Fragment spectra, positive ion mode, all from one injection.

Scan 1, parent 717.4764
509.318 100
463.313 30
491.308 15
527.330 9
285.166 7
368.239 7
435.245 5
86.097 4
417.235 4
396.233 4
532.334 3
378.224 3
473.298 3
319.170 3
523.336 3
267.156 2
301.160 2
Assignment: Not annotated. tR 151 s.

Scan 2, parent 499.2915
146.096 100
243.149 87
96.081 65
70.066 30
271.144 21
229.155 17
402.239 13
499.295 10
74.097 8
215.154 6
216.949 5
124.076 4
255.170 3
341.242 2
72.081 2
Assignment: Likely formula C27H38N4O5 ([M+H]+, ion C27H39N4O5+). Estimated probability 0.86. tR 151 s.
Peaks:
  499.295 = C27H39N4O5+ precursor
  402.239 = C22H32N3O4+
  271.144 = C16H19N2O2+
  243.149 = C15H19N2O+
  229.155 = C11H21N2O3+
  215.154 = C14H19N2+
  146.096 = C10H12N+
  96.081 = C6H10N+
  74.097 = C4H12N+
  70.066 = C4H8N+

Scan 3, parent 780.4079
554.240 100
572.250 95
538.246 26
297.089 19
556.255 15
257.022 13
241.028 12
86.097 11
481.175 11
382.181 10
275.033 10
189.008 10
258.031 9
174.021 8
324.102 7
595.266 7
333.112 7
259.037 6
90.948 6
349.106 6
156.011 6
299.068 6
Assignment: Low-mass fragments fit 86.097 C5H12N+. tR 152 s.

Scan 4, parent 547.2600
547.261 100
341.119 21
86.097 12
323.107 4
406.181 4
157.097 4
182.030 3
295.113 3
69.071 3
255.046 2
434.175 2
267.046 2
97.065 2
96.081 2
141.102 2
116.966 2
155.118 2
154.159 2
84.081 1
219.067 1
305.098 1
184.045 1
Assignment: Low-mass fragments fit 157.097 C7H13N2O2+, 155.118 C8H15N2O+, 154.159 C10H20N+, 141.102 C7H13N2O+, 97.065 C6H9O+, 96.081 C6H10N+, 86.097 C5H12N+, 84.081 C5H10N+. Commonly read as 86.097 (leucine or isoleucine immonium), though other structures fit. tR 152 s.

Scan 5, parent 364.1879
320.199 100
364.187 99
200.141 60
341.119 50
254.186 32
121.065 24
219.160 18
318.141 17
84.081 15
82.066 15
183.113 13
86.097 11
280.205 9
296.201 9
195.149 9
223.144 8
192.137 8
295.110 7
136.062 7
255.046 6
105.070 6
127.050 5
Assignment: Precursor loses CO2 to 320.199. Low-mass fragments fit 136.062 C5H6N5+, 121.065 C8H9O+, 105.070 C8H9+, 86.097 C5H12N+, 84.081 C5H10N+, 82.066 C5H8N+. tR 152 s.

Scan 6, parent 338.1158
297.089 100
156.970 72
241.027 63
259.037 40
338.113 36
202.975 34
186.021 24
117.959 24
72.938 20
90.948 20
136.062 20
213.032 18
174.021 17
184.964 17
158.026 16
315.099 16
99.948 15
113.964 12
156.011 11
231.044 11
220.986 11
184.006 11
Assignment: Low-mass fragments fit 136.062 C5H6N5+. Commonly read as 136.062 (protonated adenine), though other structures fit. tR 152 s.

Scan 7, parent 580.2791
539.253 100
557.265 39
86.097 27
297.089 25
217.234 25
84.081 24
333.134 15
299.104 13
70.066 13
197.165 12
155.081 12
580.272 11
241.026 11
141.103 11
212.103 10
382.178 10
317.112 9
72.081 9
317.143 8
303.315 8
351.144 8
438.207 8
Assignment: Low-mass fragments fit 155.081 C7H11N2O2+, 141.103 C7H13N2O+, 86.097 C5H12N+, 84.081 C5H10N+, 72.081 C4H10N+, 70.066 C4H8N+. Commonly read as 86.097 (leucine or isoleucine immonium), 84.081 (lysine or pipecolate immonium), though other structures fit. tR 153 s.

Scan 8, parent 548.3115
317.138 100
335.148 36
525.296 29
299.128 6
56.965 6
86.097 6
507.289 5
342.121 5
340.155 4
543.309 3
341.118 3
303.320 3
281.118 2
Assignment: Candidate ion formulas, none certain: C32H42N3O5+ (score 0.16, explains 60%). Low-mass fragments fit 86.097 C5H12N+. tR 153 s.

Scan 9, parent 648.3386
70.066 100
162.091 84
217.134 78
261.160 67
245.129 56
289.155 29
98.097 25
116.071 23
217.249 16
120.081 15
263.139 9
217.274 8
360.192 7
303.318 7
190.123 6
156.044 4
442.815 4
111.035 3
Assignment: Likely formula C35H45N5O7 ([M+H]+, ion C35H46N5O7+). Estimated probability 0.78. tR 153 s.
Peaks:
  289.155 = C16H21N2O3+
  263.139 = C14H19N2O3+
  261.160 = C15H21N2O2+
  245.129 = C14H17N2O2+
  217.134 = C13H17N2O+
  190.123 = C12H16NO+
  162.091 = C10H12NO+
  156.044 = C10H6NO+
  120.081 = C8H10N+
  116.071 = C5H10NO2+
  98.097 = C6H12N+
  70.066 = C4H8N+

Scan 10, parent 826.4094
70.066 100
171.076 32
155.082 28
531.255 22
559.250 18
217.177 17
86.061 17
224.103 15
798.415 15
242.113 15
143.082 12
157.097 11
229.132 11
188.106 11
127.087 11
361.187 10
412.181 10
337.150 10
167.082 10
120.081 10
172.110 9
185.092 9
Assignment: Low-mass fragments fit 171.076 C7H11N2O3+, 167.082 C8H11N2O2+, 155.082 C7H11N2O2+, 143.082 C6H11N2O2+, 127.087 C6H11N2O+, 120.081 C8H10N+, 86.061 C4H8NO+, 70.066 C4H8N+. Commonly read as 70.066 (proline immonium), though other structures fit. tR 154 s.

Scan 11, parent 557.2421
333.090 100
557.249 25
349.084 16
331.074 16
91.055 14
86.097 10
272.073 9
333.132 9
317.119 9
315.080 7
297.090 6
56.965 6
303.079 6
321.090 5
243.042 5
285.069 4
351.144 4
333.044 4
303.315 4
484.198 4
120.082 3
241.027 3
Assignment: Low-mass fragments fit 91.055 C7H7+, 86.097 C5H12N+. tR 154 s.

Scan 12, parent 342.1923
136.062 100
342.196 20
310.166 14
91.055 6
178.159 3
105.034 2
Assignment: Candidate ion formulas, none certain: C18H24N5O2+ (score 0.79, explains 85%). The first would be C18H23N5O2 as [M+H]+. If C18H24N5O2+: fragment formulas: 136.062 C5H6N5+, 91.055 C7H7+. Precursor loses CH4O to 310.166. tR 154 s.

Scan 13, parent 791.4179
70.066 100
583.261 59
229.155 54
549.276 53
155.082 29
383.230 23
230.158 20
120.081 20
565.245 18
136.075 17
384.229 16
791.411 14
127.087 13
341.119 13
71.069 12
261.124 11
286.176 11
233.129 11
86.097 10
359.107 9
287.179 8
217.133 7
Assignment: Tentative composition C41H56N7O9+. The selected precursor is its M+1 isotope peak. Estimated probability 0.61. tR 155 s.

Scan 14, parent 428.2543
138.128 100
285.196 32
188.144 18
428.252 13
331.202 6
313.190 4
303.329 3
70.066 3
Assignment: Likely formula C24H33N3O4 ([M+H]+, ion C24H34N3O4+). Class: Carboxylic acids and derivatives. Estimated probability 0.72. tR 157 s.
Peaks:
  428.252 = C24H34N3O4+ precursor
  331.202 = C19H27N2O3+
  188.144 = C13H18N+
  138.128 = C9H16N+

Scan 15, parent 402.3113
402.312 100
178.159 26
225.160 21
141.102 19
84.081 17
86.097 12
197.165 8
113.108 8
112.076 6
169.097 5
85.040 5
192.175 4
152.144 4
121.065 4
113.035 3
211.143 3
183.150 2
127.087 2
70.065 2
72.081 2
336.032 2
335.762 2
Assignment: Low-mass fragments fit 169.097 C8H13N2O2+, 152.144 C10H18N+, 127.087 C6H11N2O+, 113.108 C6H13N2+, 113.035 C4H5N2O2+, 112.076 C6H10NO+, 86.097 C5H12N+, 85.040 C3H5N2O+, 84.081 C5H10N+, 72.081 C4H10N+, 70.065 C4H8N+. Commonly read as 86.097 (leucine or isoleucine immonium), 84.081 (lysine or pipecolate immonium), though other structures fit. tR 159 s.

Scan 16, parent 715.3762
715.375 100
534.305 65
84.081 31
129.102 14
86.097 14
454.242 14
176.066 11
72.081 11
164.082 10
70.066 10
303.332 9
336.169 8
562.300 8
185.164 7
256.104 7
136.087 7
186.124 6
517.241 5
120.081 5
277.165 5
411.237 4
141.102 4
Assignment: Low-mass fragments fit 120.081 C8H10N+, 86.097 C5H12N+, 84.081 C5H10N+, 72.081 C4H10N+, 70.066 C4H8N+. Commonly read as 86.097 (leucine or isoleucine immonium), 84.081 (lysine or pipecolate immonium), though other structures fit. tR 160 s.

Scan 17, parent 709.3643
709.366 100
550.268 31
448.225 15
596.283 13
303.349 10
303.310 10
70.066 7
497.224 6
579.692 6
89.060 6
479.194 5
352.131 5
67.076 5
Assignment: Low-mass fragments fit 89.060 C4H9O2+, 70.066 C4H8N+. Commonly read as 89.060 (polyethylene glycol unit), 70.066 (proline immonium), though other structures fit. tR 160 s.

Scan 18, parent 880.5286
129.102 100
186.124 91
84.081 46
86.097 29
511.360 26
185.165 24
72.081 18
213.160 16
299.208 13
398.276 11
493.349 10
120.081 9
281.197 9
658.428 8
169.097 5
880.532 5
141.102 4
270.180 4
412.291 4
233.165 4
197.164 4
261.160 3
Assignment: Low-mass fragments fit 169.097 C8H13N2O2+, 129.102 C6H13N2O+, 120.081 C8H10N+, 86.097 C5H12N+, 84.081 C5H10N+, 72.081 C4H10N+. Commonly read as 86.097 (leucine or isoleucine immonium), 84.081 (lysine or pipecolate immonium), though other structures fit. tR 160 s.

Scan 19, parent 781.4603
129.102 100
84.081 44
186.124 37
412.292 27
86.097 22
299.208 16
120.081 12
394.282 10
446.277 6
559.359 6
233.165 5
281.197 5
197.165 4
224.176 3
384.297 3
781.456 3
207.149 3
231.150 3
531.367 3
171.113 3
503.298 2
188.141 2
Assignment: Low-mass fragments fit 129.102 C6H13N2O+, 120.081 C8H10N+, 86.097 C5H12N+, 84.081 C5H10N+. Commonly read as 86.097 (leucine or isoleucine immonium), 84.081 (lysine or pipecolate immonium), though other structures fit. tR 160 s.

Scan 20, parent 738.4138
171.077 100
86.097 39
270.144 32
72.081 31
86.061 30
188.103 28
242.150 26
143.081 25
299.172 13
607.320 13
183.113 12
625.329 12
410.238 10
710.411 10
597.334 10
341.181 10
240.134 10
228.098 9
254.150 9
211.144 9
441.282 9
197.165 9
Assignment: Low-mass fragments fit 171.077 C7H11N2O3+, 143.081 C6H11N2O2+, 86.097 C5H12N+, 86.061 C4H8NO+, 72.081 C4H10N+. Commonly read as 86.097 (leucine or isoleucine immonium), though other structures fit. tR 161 s.

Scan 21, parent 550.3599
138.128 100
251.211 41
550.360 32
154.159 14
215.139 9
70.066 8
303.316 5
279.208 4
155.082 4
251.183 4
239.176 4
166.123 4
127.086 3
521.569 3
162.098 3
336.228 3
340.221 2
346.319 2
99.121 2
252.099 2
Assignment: Low-mass fragments fit 154.159 C10H20N+, 138.128 C9H16N+, 70.066 C4H8N+. tR 162 s.

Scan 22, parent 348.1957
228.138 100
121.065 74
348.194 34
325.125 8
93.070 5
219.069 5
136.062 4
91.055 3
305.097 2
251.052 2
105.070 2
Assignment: Tentative composition C23H26NO2+. Estimated probability 0.88. tR 165 s.
Chance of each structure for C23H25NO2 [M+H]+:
  4-[2-[2-(2-benzylphenoxy)ethylamino]ethyl]phenol, Oc1ccc(CCNCCOc2ccccc2Cc2ccccc2)cc1, p=0.14
  not listed, p=0.86
Peaks:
  348.194 = C23H26NO2+ precursor
  228.138 = C15H18NO+
  121.065 = C8H9O+
  93.070 = C7H9+

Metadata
Source: Staphylococcus
Instrument: Q Exactive HF
Preparation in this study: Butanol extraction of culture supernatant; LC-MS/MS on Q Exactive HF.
Medium: BHI
Study: Staphylococcus epidermidis antimicrobial peptides and heterologous BGC knockout
